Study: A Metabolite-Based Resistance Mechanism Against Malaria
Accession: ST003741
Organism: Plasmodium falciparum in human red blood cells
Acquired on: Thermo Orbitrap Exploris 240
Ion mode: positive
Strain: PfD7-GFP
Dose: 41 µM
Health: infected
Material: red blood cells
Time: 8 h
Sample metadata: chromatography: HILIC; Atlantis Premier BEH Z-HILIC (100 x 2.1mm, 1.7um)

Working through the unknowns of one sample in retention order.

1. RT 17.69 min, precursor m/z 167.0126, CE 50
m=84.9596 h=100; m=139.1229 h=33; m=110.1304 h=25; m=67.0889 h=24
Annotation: Reads as inorganic or metal-containing ion. A better scan would help confirm this. The spectrum may be mixed.

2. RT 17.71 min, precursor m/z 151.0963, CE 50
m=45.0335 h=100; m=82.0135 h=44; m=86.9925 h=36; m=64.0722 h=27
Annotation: [M+H]+ of C6H14O4; best candidate, uncertain: Triethylene glycol, OCCOCCOCCO. Some main peaks are unassigned, so the spectrum may be mixed. The spectrum may be mixed.

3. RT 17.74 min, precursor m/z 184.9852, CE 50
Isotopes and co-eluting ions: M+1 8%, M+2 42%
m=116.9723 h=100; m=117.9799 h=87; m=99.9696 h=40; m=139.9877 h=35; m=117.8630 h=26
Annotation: Reads as inorganic or metal-containing ion.

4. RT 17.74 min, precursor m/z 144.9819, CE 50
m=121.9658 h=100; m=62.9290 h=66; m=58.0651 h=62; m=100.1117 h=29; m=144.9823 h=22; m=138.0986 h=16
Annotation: Reads as inorganic or metal-containing ion. A better scan would help confirm this. The spectrum may be mixed.

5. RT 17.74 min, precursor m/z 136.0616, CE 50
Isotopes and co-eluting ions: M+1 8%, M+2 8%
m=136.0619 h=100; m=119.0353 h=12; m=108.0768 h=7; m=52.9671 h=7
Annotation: The ion is C5H6N5+.

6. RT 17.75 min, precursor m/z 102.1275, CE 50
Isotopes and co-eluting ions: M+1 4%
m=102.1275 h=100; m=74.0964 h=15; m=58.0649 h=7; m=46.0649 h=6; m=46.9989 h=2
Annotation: Likely Triethylamine, CCN(CC)CC (C6H15N, [M+H]+). Likely class: Organonitrogen compounds.
Chance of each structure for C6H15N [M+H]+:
- 0.71 Triethylamine, CCN(CC)CC
- 0.29 not listed
Peak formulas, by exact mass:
- 102.1275 = C6H16N+ precursor
- 74.0964 = C4H12N+ loss of C2H4
- 58.0649 = C3H8N+ loss of C3H8
- 46.0649 = C2H8N+ loss of C4H8

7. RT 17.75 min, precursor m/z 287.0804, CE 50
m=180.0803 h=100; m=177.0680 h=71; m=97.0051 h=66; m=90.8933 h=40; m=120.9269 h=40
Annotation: Best ion formula, uncertain: C9H21O6P2+. A better scan would help confirm this. Some main peaks are unassigned, so the spectrum may be mixed.

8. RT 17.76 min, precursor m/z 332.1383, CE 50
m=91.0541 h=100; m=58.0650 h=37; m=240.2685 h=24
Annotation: Fragments with one fitting formula: 91.0541 C7H7+, 58.0650 C3H8N+. Often a marker: 91.0541 (benzyl or tropylium); isomers are possible. Candidate ion formulas, none certain: C20H18N3O2+ (69% of fragment height). The spectrum may be mixed.
